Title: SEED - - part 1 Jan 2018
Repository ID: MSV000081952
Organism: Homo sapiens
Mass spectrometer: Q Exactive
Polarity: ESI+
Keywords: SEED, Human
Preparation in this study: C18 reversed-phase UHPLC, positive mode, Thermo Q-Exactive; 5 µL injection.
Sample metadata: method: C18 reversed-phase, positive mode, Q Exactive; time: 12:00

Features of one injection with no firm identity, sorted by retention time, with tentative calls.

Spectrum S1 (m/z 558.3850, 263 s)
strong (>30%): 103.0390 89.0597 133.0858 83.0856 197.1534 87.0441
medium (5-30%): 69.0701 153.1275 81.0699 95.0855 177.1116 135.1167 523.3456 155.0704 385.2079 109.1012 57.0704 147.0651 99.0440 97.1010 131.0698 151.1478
Likely formula C26H52O11 ([M+NH4]+, ion C26H56NO11+). A better scan would help confirm this.
Candidates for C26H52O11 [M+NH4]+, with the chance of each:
- O=C(CCCCCCCCCO)OCCOCCOCCOCCOCCOCCOCCOCCO (in silico) (0.13)
- not listed (0.87)
Fragment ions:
- m/z 57.0704 C4H9+
- m/z 69.0701 C5H9+
- m/z 81.0699 C6H9+
- m/z 83.0856 C6H11+
- m/z 87.0441 C4H7O2+
- m/z 89.0597 C4H9O2+
- m/z 95.0855 C7H11+
- m/z 97.1010 C7H13+
- m/z 99.0440 C5H7O2+
- m/z 103.0390 C4H7O3+
- m/z 109.1012 C8H13+
- m/z 131.0698 C6H11O3+
- m/z 133.0858 C6H13O3+
- m/z 135.1167 C10H15+
- m/z 147.0651 C6H11O4+
- m/z 151.1478 C11H19+
- m/z 153.1275 C10H17O+
- m/z 155.0704 C8H11O3+
- m/z 177.1116 C8H17O4+
- m/z 197.1534 C12H21O2+
- m/z 385.2079 C16H33O10+
- m/z 523.3456 C26H51O10+

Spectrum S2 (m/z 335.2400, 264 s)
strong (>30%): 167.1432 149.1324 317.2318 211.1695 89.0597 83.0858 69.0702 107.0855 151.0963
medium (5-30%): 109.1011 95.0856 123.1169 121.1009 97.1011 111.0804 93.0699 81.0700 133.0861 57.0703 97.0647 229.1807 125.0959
Fragments with one fitting formula: 167.1432 C11H19O+, 149.1324 C11H17+, 133.0861 C6H13O3+, 125.0959 C8H13O+, 123.1169 C9H15+, 121.1009 C9H13+, 111.0804 C7H11O+, 109.1011 C8H13+, 107.0855 C8H11+, 97.1011 C7H13+, 97.0647 C6H9O+, 95.0856 C7H11+, 93.0699 C7H9+, 89.0597 C4H9O2+, 83.0858 C6H11+, 81.0700 C6H9+, 69.0702 C5H9+, 57.0703 C4H9+. Often a marker: 89.0597 (polyethylene glycol unit); isomers are possible.

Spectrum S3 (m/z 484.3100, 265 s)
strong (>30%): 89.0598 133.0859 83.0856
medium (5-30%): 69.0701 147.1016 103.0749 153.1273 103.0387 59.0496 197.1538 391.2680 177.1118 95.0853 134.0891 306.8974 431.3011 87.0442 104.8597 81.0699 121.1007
Fragments with one fitting formula: 153.1273 C10H17O+, 147.1016 C7H15O3+, 133.0859 C6H13O3+, 121.1007 C9H13+, 103.0749 C5H11O2+, 103.0387 C4H7O3+, 95.0853 C7H11+, 89.0598 C4H9O2+, 87.0442 C4H7O2+, 83.0856 C6H11+, 81.0699 C6H9+, 69.0701 C5H9+, 59.0496 C3H7O+. Often a marker: 133.0859 (polyethylene glycol unit), 89.0598 (polyethylene glycol unit); isomers are possible. Ranked ion formulas (unconfirmed): C22H46NO10+ (85% of fragment height).

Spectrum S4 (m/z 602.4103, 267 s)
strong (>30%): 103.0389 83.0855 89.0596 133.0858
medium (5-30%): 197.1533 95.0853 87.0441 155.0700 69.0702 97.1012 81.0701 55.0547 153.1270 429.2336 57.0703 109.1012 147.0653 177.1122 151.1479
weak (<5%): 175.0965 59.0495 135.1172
Tentative composition C28H60NO12+. Likely class: Carboxylic acids and derivatives.
Fragment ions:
- m/z 55.0547 C4H7+
- m/z 57.0703 C4H9+
- m/z 59.0495 C3H7O+
- m/z 69.0702 C5H9+
- m/z 81.0701 C6H9+
- m/z 83.0855 C6H11+
- m/z 87.0441 C4H7O2+
- m/z 89.0596 C4H9O2+
- m/z 95.0853 C7H11+
- m/z 97.1012 C7H13+
- m/z 103.0389 C4H7O3+
- m/z 109.1012 C8H13+
- m/z 133.0858 C6H13O3+
- m/z 135.1172 C10H15+
- m/z 147.0653 C6H11O4+
- m/z 151.1479 C11H19+
- m/z 153.1270 C10H17O+
- m/z 155.0700 C8H11O3+
- m/z 175.0965 C8H15O4+
- m/z 177.1122 C8H17O4+
- m/z 197.1533 C12H21O2+
- m/z 429.2336 C18H37O11+

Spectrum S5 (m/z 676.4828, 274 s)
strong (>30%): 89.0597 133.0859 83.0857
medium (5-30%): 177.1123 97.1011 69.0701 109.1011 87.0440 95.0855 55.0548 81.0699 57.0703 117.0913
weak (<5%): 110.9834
[M+NH4]+ of C32H66O13; best candidate, uncertain: CCCCCCCCOCCOCCOCCOCCOCCOCCOCCOCCOCCOCCOCCOCCO. Likely class: Organooxygen compounds.
Candidates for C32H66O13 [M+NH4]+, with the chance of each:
- CCCCCCCCOCCOCCOCCOCCOCCOCCOCCOCCOCCOCCOCCOCCO (0.60)
- not listed (0.40)
Fragment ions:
- m/z 55.0548 C4H7+
- m/z 57.0703 C4H9+
- m/z 69.0701 C5H9+
- m/z 81.0699 C6H9+
- m/z 83.0857 C6H11+
- m/z 87.0440 C4H7O2+
- m/z 89.0597 C4H9O2+
- m/z 95.0855 C7H11+
- m/z 97.1011 C7H13+
- m/z 109.1011 C8H13+
- m/z 117.0913 C6H13O2+
- m/z 133.0859 C6H13O3+
- m/z 177.1123 C8H17O4+

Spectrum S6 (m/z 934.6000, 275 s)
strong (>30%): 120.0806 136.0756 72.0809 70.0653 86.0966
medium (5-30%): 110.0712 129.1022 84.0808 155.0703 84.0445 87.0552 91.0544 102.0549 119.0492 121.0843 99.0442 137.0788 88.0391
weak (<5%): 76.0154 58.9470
Fragments with one fitting formula: 155.0703 C8H11O3+, 136.0756 C8H10NO+, 129.1022 C6H13N2O+, 120.0806 C8H10N+, 110.0712 C5H8N3+, 102.0549 C4H8NO2+, 99.0442 C5H7O2+, 91.0544 C7H7+, 88.0391 C3H6NO2+, 87.0552 C3H7N2O+, 86.0966 C5H12N+, 84.0808 C5H10N+, 84.0445 C4H6NO+, 72.0809 C4H10N+, 70.0653 C4H8N+. Often a marker: 136.0756 (tyrosine immonium), 120.0806 (phenylalanine immonium), 110.0712 (histidine immonium); isomers are possible.

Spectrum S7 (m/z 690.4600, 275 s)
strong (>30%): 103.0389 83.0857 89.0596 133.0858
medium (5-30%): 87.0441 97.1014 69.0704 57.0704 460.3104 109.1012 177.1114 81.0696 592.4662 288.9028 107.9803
Fragments with one fitting formula: 133.0858 C6H13O3+, 109.1012 C8H13+, 103.0389 C4H7O3+, 97.1014 C7H13+, 89.0596 C4H9O2+, 87.0441 C4H7O2+, 83.0857 C6H11+, 81.0696 C6H9+, 69.0704 C5H9+, 57.0704 C4H9+. Often a marker: 133.0858 (polyethylene glycol unit), 89.0596 (polyethylene glycol unit); isomers are possible. Ranked ion formulas (unconfirmed): C36H68NO9S+ (88% of fragment height).

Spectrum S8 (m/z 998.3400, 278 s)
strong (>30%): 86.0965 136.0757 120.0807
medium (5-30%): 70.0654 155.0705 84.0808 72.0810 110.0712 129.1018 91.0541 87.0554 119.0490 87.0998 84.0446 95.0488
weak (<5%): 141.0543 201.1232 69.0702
Fragments with one fitting formula: 155.0705 C8H11O3+, 136.0757 C8H10NO+, 129.1018 C6H13N2O+, 120.0807 C8H10N+, 110.0712 C5H8N3+, 95.0488 C6H7O+, 91.0541 C7H7+, 87.0554 C3H7N2O+, 86.0965 C5H12N+, 84.0808 C5H10N+, 84.0446 C4H6NO+, 72.0810 C4H10N+, 70.0654 C4H8N+. Often a marker: 136.0757 (tyrosine immonium), 120.0807 (phenylalanine immonium), 110.0712 (histidine immonium); isomers are possible.

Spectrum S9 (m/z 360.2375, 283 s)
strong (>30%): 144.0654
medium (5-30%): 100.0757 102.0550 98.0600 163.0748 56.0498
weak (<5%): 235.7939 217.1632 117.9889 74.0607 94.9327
Tentative composition C18H34NO6+.
Fragment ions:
- m/z 56.0498 C3H6N+
- m/z 98.0600 C5H8NO+
- m/z 100.0757 C5H10NO+
- m/z 102.0550 C4H8NO2+
- m/z 144.0654 C6H10NO3+
- m/z 163.0748 C10H11O2+

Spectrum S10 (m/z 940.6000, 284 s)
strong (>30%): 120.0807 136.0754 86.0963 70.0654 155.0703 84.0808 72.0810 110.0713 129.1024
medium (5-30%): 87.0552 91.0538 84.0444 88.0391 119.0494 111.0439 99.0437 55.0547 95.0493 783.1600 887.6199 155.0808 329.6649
Fragments with one fitting formula: 155.0703 C8H11O3+, 136.0754 C8H10NO+, 129.1024 C6H13N2O+, 120.0807 C8H10N+, 111.0439 C6H7O2+, 110.0713 C5H8N3+, 99.0437 C5H7O2+, 95.0493 C6H7O+, 91.0538 C7H7+, 88.0391 C3H6NO2+, 87.0552 C3H7N2O+, 86.0963 C5H12N+, 84.0808 C5H10N+, 84.0444 C4H6NO+, 72.0810 C4H10N+, 70.0654 C4H8N+, 55.0547 C4H7+. Often a marker: 136.0754 (tyrosine immonium), 120.0807 (phenylalanine immonium), 110.0713 (histidine immonium); isomers are possible.

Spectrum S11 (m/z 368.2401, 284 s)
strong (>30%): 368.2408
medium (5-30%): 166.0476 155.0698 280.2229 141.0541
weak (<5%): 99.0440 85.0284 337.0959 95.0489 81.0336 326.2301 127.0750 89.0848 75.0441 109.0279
Likely formula C18H35NO5 ([M+Na]+, ion C18H35NNaO5+). Another ion of the same compound would help confirm this.
Fragment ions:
- m/z 75.0441 C3H7O2+
- m/z 81.0336 C5H5O+
- m/z 85.0284 C4H5O2+
- m/z 95.0489 C6H7O+
- m/z 99.0440 C5H7O2+
- m/z 109.0279 C6H5O2+
- m/z 127.0750 C7H11O2+
- m/z 141.0541 C7H9O3+
- m/z 155.0698 C8H11O3+
- m/z 166.0476 C6H9NNaO3+
- m/z 326.2301 C16H33NNaO4+
- m/z 368.2408 C18H35NNaO5+ (precursor)

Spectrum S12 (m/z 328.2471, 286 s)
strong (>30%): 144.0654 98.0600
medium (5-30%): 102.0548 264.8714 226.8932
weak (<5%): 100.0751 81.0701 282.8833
Tentative composition C18H34NO4+. A better scan would help confirm this.
Fragment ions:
- m/z 98.0600 C5H8NO+
- m/z 102.0548 C4H8NO2+
- m/z 144.0654 C6H10NO3+

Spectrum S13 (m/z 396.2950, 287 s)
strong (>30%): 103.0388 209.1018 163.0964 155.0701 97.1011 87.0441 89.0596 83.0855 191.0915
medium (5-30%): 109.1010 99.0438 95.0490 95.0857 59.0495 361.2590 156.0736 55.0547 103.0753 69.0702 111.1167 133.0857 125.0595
Tentative composition C19H42NO7+. A better scan would help confirm this.
Fragment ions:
- m/z 55.0547 C4H7+
- m/z 59.0495 C3H7O+
- m/z 69.0702 C5H9+
- m/z 83.0855 C6H11+
- m/z 87.0441 C4H7O2+
- m/z 89.0596 C4H9O2+
- m/z 95.0490 C6H7O+
- m/z 95.0857 C7H11+
- m/z 97.1011 C7H13+
- m/z 99.0438 C5H7O2+
- m/z 103.0388 C4H7O3+
- m/z 103.0753 C5H11O2+
- m/z 109.1010 C8H13+
- m/z 111.1167 C8H15+
- m/z 125.0595 C7H9O2+
- m/z 133.0857 C6H13O3+
- m/z 155.0701 C8H11O3+
- m/z 163.0964 C7H15O4+
- m/z 191.0915 C8H15O5+
- m/z 209.1018 C8H17O6+
- m/z 361.2590 C19H37O6+

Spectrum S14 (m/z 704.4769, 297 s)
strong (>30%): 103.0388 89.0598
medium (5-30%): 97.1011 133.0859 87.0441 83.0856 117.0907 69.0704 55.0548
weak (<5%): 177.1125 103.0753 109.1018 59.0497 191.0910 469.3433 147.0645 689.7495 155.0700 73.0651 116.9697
Fragments with one fitting formula: 133.0859 C6H13O3+, 117.0907 C6H13O2+, 103.0388 C4H7O3+, 97.1011 C7H13+, 89.0598 C4H9O2+, 87.0441 C4H7O2+, 83.0856 C6H11+, 69.0704 C5H9+. Often a marker: 133.0859 (polyethylene glycol unit), 89.0598 (polyethylene glycol unit); isomers are possible. Ranked ion formulas (unconfirmed): C33H70NO14+ (84% of fragment height).

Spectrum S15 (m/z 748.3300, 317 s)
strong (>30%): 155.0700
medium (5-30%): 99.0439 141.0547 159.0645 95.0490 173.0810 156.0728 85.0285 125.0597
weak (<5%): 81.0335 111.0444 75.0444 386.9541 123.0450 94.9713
Fragments with one fitting formula: 173.0810 C8H13O4+, 155.0700 C8H11O3+, 141.0547 C7H9O3+, 125.0597 C7H9O2+, 99.0439 C5H7O2+, 95.0490 C6H7O+, 85.0285 C4H5O2+.

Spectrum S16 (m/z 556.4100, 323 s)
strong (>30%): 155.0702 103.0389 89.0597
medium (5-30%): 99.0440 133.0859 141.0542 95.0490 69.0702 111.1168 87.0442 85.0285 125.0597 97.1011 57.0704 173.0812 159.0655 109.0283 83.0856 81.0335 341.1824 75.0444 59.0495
Fragments with one fitting formula: 159.0655 C7H11O4+, 155.0702 C8H11O3+, 141.0542 C7H9O3+, 133.0859 C6H13O3+, 125.0597 C7H9O2+, 111.1168 C8H15+, 109.0283 C6H5O2+, 103.0389 C4H7O3+, 99.0440 C5H7O2+, 97.1011 C7H13+, 95.0490 C6H7O+, 89.0597 C4H9O2+, 87.0442 C4H7O2+, 85.0285 C4H5O2+, 83.0856 C6H11+, 81.0335 C5H5O+, 75.0444 C3H7O2+, 69.0702 C5H9+, 59.0495 C3H7O+, 57.0704 C4H9+. Often a marker: 133.0859 (polyethylene glycol unit), 89.0597 (polyethylene glycol unit); isomers are possible.

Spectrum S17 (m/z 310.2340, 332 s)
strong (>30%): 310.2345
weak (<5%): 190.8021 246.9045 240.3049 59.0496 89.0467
Tentative composition C16H33NNaO3+. Another ion of the same compound would help confirm this.

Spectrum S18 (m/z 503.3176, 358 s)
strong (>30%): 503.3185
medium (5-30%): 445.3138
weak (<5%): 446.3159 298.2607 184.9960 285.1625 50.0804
Likely formula C24H48O9 ([M+Na]+, ion C24H48NaO9+). Likely class: Carboxylic acids and derivatives. Another ion of the same compound would help confirm this.
Fragment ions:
- m/z 445.3138 C22H46NaO7+
- m/z 503.3185 C24H48NaO9+ (precursor)

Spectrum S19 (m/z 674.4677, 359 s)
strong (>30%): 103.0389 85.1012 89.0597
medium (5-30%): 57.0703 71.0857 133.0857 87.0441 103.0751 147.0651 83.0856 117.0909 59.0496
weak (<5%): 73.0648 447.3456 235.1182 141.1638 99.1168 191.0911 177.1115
[M+NH4]+ of C32H64O13; a weak lead is CCCCCCCCCCOCCOCCOCCOCCOCCOCCOCCOCCOCCOCCOCC(=O)O or something close to it.
Candidates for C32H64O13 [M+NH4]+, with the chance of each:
- CCCCCCCCCCOCCOCCOCCOCCOCCOCCOCCOCCOCCOCCOCC(=O)O (0.65)
- not listed (0.35)
Fragment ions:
- m/z 57.0703 C4H9+
- m/z 59.0496 C3H7O+
- m/z 71.0857 C5H11+
- m/z 73.0648 C4H9O+
- m/z 83.0856 C6H11+
- m/z 85.1012 C6H13+
- m/z 87.0441 C4H7O2+
- m/z 89.0597 C4H9O2+
- m/z 103.0389 C4H7O3+
- m/z 103.0751 C5H11O2+
- m/z 117.0909 C6H13O2+
- m/z 133.0857 C6H13O3+
- m/z 147.0651 C6H11O4+

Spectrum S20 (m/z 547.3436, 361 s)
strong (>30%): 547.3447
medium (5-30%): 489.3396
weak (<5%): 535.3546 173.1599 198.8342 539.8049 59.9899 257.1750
Tentative composition C26H52NaO10+. Another ion of the same compound would help confirm this.
Fragment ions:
- m/z 257.1750 C14H25O4+
- m/z 489.3396 C24H50NaO8+
- m/z 547.3447 C26H52NaO10+ (precursor)

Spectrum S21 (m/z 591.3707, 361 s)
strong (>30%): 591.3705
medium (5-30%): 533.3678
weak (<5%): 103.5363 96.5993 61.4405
[M+Na]+ of C28H56O11; a weak lead is CCCCCCCCCCOCCOCCOCCOCCOCCOCCOCCOCCOCC(=O)O or something close to it. Another ion of the same compound would help confirm this.
Fragment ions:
- m/z 533.3678 C28H53O9+
- m/z 591.3705 C28H56NaO11+ (precursor)

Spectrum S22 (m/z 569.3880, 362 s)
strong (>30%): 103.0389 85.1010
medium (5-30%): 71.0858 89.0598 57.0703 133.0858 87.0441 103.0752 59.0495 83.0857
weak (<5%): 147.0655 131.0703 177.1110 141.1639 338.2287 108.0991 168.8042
Ranked ion formulas (unconfirmed): C28H57O11+ (91% of fragment height). Top candidate: [M+H]+ of C28H56O11. If C28H57O11+: assigned ions: 177.1110 C8H17O4+, 147.0655 C6H11O4+, 133.0858 C6H13O3+, 131.0703 C6H11O3+, 103.0752 C5H11O2+, 103.0389 C4H7O3+, 89.0598 C4H9O2+, 87.0441 C4H7O2+, 85.1010 C6H13+, 83.0857 C6H11+, 71.0858 C5H11+, 59.0495 C3H7O+, 57.0703 C4H9+.
